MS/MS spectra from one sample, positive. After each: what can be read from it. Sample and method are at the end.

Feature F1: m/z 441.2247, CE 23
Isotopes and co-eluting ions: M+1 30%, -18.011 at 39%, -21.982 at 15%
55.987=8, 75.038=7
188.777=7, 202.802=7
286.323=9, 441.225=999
Ion formula probably C24H34NaO6+. This ion alone may not settle the call. RT = 743 s

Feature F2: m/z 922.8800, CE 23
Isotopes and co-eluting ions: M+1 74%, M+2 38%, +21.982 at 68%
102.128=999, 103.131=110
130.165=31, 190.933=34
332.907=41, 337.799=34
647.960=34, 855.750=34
Ion formula probably C58H116NO6+. A better scan would help confirm this. (p = 0.78). RT = 744 s

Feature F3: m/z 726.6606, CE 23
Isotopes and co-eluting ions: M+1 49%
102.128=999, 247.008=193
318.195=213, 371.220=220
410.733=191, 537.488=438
Ion formula probably C44H88NO6+. (p = 0.85). RT = 744 s.
Annotated peaks: 537.488 = C34H65O4+ (loss of C10H23NO2)

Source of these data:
Sample origin: Homo sapiens
Instrument: Thermo Orbitrap Exploris 240
Time: 72 hours post infection
Strain: HFF-hTERT fibroblasts
Material: cultured fibroblast cells
Treatment: mock infection
Sample metadata: infection status: Uninfected
Dataset: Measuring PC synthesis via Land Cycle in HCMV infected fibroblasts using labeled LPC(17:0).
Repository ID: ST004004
